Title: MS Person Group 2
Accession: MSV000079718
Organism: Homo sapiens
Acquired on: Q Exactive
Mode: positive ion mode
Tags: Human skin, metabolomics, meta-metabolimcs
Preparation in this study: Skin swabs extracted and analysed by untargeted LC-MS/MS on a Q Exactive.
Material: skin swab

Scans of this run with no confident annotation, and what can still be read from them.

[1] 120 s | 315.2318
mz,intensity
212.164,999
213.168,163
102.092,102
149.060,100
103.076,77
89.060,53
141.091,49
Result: Small ions: 103.076 C5H11O2+, 102.092 C5H12NO+, 89.060 C4H9O2+.

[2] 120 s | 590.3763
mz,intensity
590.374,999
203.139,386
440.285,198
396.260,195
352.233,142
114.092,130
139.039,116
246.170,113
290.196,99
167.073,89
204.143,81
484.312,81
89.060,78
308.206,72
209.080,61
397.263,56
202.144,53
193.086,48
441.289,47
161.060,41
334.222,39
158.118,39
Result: Best ion formula, uncertain: C26H56NO13+.
Fragment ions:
89.060 C4H9O2+
114.092 C6H12NO+
139.039 C7H7O3+
158.118 C8H16NO2+
161.060 C10H9O2+
167.073 C12H9N+•
193.086 C11H13O3+
202.144 C10H20NO3+
209.080 C11H13O4+
246.170 C12H24NO4+
290.196 C14H28NO5+
308.206 C14H30NO6+
352.233 C16H34NO7+
396.260 C18H38NO8+
440.285 C20H42NO9+
484.312 C22H46NO10+
590.374 C26H56NO13+ (precursor)
Chance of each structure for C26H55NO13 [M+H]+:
OCCOCCOCCOCCOCCOCCNCCOCCOCCOCCOCCOCCOCCO, p=15%
OCCOCCOCCOCCOCCN(CCOCCOCCOCCO)CCOCCOCCOCCO (in silico), p=9%
something else, p=76%

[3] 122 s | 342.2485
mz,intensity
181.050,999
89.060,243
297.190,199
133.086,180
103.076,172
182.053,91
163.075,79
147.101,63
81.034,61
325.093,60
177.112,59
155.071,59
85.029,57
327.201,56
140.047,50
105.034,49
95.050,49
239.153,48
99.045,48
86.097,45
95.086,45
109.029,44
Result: Likely formula C15H32O7 ([M+NH4]+, ion C15H36NO7+).

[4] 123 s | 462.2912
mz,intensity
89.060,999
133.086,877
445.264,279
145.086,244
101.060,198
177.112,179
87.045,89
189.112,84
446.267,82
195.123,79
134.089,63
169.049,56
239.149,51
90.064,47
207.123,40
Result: [M+NH4]+ of C19H40O11; a weak lead is OCCOCCOCCOCCOCCOCCOCCOCCOCCOCO or something close to it.
Fragment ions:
87.045 C4H7O2+
89.060 C4H9O2+
101.060 C5H9O2+
133.086 C6H13O3+
145.086 C7H13O3+
169.049 C8H9O4+
177.112 C8H17O4+
189.112 C9H17O4+
195.123 C8H19O5+
207.123 C9H19O5+
239.149 C10H23O6+
445.264 C19H41O11+ (NH3 lost)
Chance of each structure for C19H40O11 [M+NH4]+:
OCCOCCOCCOCCOCCOCCOCCOCCOCC(O)CO (in silico), p=8%
OCCOCCOCCOCCOCCOCCOCCOCCOCCOCO, p=3%
something else, p=89%

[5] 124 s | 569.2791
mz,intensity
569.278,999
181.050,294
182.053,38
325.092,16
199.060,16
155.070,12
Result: Likely formula C23H46O14 ([M+Na]+, ion C23H46NaO14+). Another ion of the same compound would help confirm this.
Fragment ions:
155.070 C8H11O3+
181.050 C9H9O4+
199.060 C9H11O5+
569.278 C23H46NaO14+ (precursor)

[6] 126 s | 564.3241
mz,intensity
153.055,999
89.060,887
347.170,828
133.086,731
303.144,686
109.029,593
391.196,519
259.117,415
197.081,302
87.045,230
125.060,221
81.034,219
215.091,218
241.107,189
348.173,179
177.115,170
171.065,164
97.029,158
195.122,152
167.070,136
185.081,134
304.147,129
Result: Likely formula C23H46O14 ([M+NH4]+, ion C23H50NO14+).
Fragment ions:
81.034 C5H5O+
87.045 C4H7O2+
89.060 C4H9O2+
97.029 C5H5O2+
109.029 C6H5O2+
125.060 C7H9O2+
133.086 C6H13O3+
153.055 C8H9O3+
167.070 C9H11O3+
171.065 C8H11O4+
177.115 C11H15NO+•
185.081 C9H13O4+
195.122 C8H19O5+
197.081 C10H13O4+
215.091 C10H15O5+
241.107 C12H17O5+
259.117 C12H19O6+
303.144 C14H23O7+

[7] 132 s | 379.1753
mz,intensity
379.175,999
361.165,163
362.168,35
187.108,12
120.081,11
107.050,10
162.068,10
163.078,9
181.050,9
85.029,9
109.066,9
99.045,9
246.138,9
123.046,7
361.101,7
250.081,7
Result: Best ion formula, uncertain: C20H27O7+. This spectrum alone may not be enough to confirm it.
Fragment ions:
85.029 C4H5O2+
107.050 C7H7O+
181.050 C9H9O4+
361.165 C20H25O6+ (H2O lost)
379.175 C20H27O7+ (precursor)

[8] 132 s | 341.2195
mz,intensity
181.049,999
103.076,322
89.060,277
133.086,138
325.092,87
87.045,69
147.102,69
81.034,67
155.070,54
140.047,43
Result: Small ions: 147.102 C7H15O3+, 133.086 C6H13O3+, 103.076 C5H11O2+, 89.060 C4H9O2+, 87.045 C4H7O2+, 81.034 C5H5O+.
